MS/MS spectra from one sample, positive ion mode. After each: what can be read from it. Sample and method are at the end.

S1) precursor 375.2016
strong (>30%): 135.117 [C10H15+] 153.128 [C10H17O+]
medium (5-30%): 85.029 [C4H5O2+] 92.029 97.065 [C6H9O+] 127.039 [C6H7O3+] 171.138 [C10H19O2+] 205.071 [C8H13O6+]
Interpretation: Tentative composition C18H31O8+. Estimated probability 0.70.

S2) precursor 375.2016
strong (>30%): 135.117 [C10H15+] 153.128 [C10H17O+] 171.138 [C10H19O2+]
medium (5-30%): 85.029 [C4H5O2+] 92.028 97.065 [C6H9O+] 107.086 [C8H11+] 127.039 [C6H7O3+] 205.071 [C8H13O6+]
Interpretation: Tentative composition C18H31O8+. Estimated probability 0.70.

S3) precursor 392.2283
strong (>30%): 135.117 [C10H15+] 153.128 [C10H17O+]
medium (5-30%): 93.071 [C7H9+] 107.085 [C8H11+]
Interpretation: Ion C18H34NO8+, likely [M+NH4]+ of C18H30O8; structure open. Estimated probability 0.89.
Ranked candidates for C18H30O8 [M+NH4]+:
  CC(=O)OC1C(O)C(CO)OC(OC2CC(C(C)C)=CCC2(C)O)C1O: 37%
  CC(=O)OC1(C(C)C)CC=C(COC2OC(CO)C(O)C(O)C2O)CC1: 10%
  other: 53%

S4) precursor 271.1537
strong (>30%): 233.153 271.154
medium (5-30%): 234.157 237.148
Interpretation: Tentative composition C14H23O5+. This ion alone may not settle the call.

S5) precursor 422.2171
strong (>30%): 56.050 [C3H6N+] 74.060 [C3H8NO+] 102.055 [C4H8NO2+] 422.216 [C22H32NO7+ precursor]
Interpretation: Tentative composition C22H32NO7+. Estimated probability 0.89.
Ranked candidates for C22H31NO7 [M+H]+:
  C=CC(=O)OC(C)OCCCCOC(C)OC(=O)C(C)N1COc2ccccc2C1: 14%
  other: 86%

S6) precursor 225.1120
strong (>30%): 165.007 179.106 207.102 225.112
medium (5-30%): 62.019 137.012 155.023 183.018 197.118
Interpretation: The ion is C12H17O4+.

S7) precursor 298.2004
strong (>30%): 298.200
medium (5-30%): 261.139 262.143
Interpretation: Tentative composition C19H25N2O+. What was isolated is the M+1 isotope of that ion.

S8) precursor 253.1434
strong (>30%): 79.022 84.960 93.070 [C7H9+] 121.065 [C8H9O+] 180.985 192.962 217.123 [C14H17O2+] 235.134 [C14H19O3+]
Interpretation: Tentative composition C14H21O4+. Estimated probability 0.85.

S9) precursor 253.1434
strong (>30%): 79.021 121.065 [C8H9O+] 217.122 [C14H17O2+] 235.131
Interpretation: Ion C14H21O4+, likely [M+H]+ of C14H20O4; structure open. Estimated probability 0.70.
Ranked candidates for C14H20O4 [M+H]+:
  4-hydroxy-7-(4-methoxyphenyl)heptanoic acid, COc1ccc(CCCC(O)CCC(=O)O)cc1: 10%
  other: 90%

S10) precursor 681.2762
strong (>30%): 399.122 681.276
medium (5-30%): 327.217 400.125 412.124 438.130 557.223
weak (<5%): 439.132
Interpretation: Tentative formulas, best first: C34H41N4O11+, score 0.10.

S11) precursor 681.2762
strong (>30%): 97.029 [C5H5O2+] 163.039 [C9H7O3+] 167.034 [C8H7O4+] 277.071 [C14H13O6+]
medium (5-30%): 207.138 [C13H19O2+] 231.067
Interpretation: Tentative composition C33H45O15+. This ion alone may not settle the call. Estimated probability 0.52.

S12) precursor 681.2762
strong (>30%): 92.030 97.029 [C5H5O2+] 163.039 [C9H7O3+] 277.071 [C14H13O6+]
Interpretation: Tentative composition C33H45O15+. This ion alone may not settle the call. Estimated probability 0.54.

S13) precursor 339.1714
strong (>30%): 121.089 [C8H11N+•] 339.170 [C20H23N2O3+ precursor]
medium (5-30%): 108.081 [C7H10N+] 110.097 [C7H12N+] 120.081 [C8H10N+] 134.097 [C9H12N+] 136.113 [C9H14N+] 138.092 [C8H12NO+] 160.076 [C10H10NO+] 186.056 [C11H8NO2+] 202.087 [C12H12NO2+] 214.087 [C13H12NO2+] 321.160 [C20H21N2O2+] 321.197
Interpretation: Tentative composition C20H23N2O3+. Estimated probability 0.79.

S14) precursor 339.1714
strong (>30%): 121.089 [C8H11N+•] 136.112 [C9H14N+] 339.170 [C20H23N2O3+ precursor]
medium (5-30%): 92.028 108.081 [C7H10N+] 110.097 [C7H12N+] 120.081 [C8H10N+] 138.091 [C8H12NO+] 160.076 [C10H10NO+] 186.055 [C11H8NO2+] 202.086 [C12H12NO2+] 214.087 [C13H12NO2+] 267.150 [C17H19N2O+] 321.197
Interpretation: Tentative composition C20H23N2O3+. Estimated probability 0.79.

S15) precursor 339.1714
strong (>30%): 339.171 [C20H23N2O3+ precursor]
medium (5-30%): 92.028 120.081 [C8H10N+] 121.089 [C8H11N+•] 124.076 [C7H10NO+] 158.060 [C10H8NO+] 160.076 [C10H10NO+] 186.055 [C11H8NO2+] 202.086 [C12H12NO2+]
Interpretation: Tentative composition C20H23N2O3+. A better scan would help confirm this. Estimated probability 0.76.

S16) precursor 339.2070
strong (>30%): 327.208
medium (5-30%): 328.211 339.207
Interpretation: Ion C21H27N2O2+, likely [M+H]+ of C21H26N2O2; structure open. Estimated probability 0.71.

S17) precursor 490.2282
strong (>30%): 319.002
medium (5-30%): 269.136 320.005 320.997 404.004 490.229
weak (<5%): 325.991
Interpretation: Tentative composition C22H36NO11+. A better scan would help confirm this. Much of the strong signal is not assigned to this ion.

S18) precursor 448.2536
strong (>30%): 85.065 [C5H9O+] 105.070 [C8H9+] 205.158 [C14H21O+] 233.153 [C15H21O2+] 251.164 [C15H23O3+]
medium (5-30%): 93.070 [C7H9+] 131.085 [C10H11+]
Interpretation: Ion C21H38NO9+, likely [M+NH4]+ of C21H34O9; structure open. Estimated probability 0.78.

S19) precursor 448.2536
strong (>30%): 85.065 [C5H9O+] 251.164 [C15H23O3+]
medium (5-30%): 92.028 105.070 [C8H9+] 131.086 [C10H11+] 205.159 [C14H21O+] 233.153 [C15H21O2+]
Interpretation: Ion C21H38NO9+, likely [M+NH4]+ of C21H34O9; structure open. Estimated probability 0.76.

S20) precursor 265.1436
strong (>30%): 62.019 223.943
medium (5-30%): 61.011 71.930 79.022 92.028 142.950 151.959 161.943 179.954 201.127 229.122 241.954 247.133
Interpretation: Tentative composition C15H21O4+. Much of the strong signal is not assigned to this ion.

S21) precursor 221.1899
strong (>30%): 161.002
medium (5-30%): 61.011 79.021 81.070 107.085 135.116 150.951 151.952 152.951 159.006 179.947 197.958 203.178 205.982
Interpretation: Ion C15H25O+, likely [M+H]+ of C15H24O; structure open. Much of the strong signal is not assigned to this ion.

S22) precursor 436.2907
strong (>30%): 109.101 [C8H13+] 135.117 [C10H15+] 203.179 [C15H23+] 221.190 [C15H25O+]
Interpretation: Ion C21H42NO8+, likely [M+NH4]+ of C21H38O8; structure open. A better scan would help confirm this. Estimated probability 0.92.

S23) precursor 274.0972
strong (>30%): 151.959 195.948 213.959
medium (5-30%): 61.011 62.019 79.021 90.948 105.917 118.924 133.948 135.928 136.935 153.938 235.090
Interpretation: Reads as inorganic or metal-containing ion. Estimated probability 0.80.

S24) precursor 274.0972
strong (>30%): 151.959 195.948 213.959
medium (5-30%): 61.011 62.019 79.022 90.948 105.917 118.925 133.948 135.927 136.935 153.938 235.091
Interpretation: Reads as inorganic or metal-containing ion. Estimated probability 0.80.

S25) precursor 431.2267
strong (>30%): 131.085 [C10H11+] 233.153 [C15H21O2+] 251.163 [C15H23O3+] 269.174 [C15H25O4+]
medium (5-30%): 92.025 [C6H4O+•] 92.031 177.091 [C11H13O2+]
Interpretation: Tentative composition C21H35O9+. Estimated probability 0.58.
Ranked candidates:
  CC1=C2CC(O)(C(C)(C)O)C(OC3OC(CO)C(O)C(O)C3O)CC(C)C2CC1=O as [M+H]+: 17%
  Atractyloside A, CC(C)(OC1OC(CO)C(O)C(O)C1O)C1CCC(O)(CO)C2CC(=O)C(C)(O)C2C1 as [M+H-H2O]+: 5%
  other: 78%

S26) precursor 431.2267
strong (>30%): 131.085 [C10H11+] 233.153 [C15H21O2+] 251.164 [C15H23O3+] 269.174
medium (5-30%): 92.025 [C6H4O+•] 92.031 177.091 [C11H13O2+]
Interpretation: Tentative composition C21H35O9+. Estimated probability 0.58.
Ranked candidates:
  CC1=C2CC(O)(C(C)(C)O)C(OC3OC(CO)C(O)C(O)C3O)CC(C)C2CC1=O as [M+H]+: 17%
  Atractyloside A, CC(C)(OC1OC(CO)C(O)C(O)C1O)C1CCC(O)(CO)C2CC(=O)C(C)(O)C2C1 as [M+H-H2O]+: 5%
  other: 78%

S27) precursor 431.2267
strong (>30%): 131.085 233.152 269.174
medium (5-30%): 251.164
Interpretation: Tentative composition C21H35O9+.

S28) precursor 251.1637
strong (>30%): 79.021 85.065 [C5H9O+] 92.027 [C6H4O+•] 205.159 [C14H21O+] 233.153 [C15H21O2+] 251.163 [C15H23O3+ precursor]
Interpretation: Ion C15H23O3+, likely [M+H]+ of C15H22O3; structure open. Estimated probability 0.73.

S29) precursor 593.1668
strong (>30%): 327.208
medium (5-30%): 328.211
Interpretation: The ion is C31H29O12+. A better scan would help confirm this.
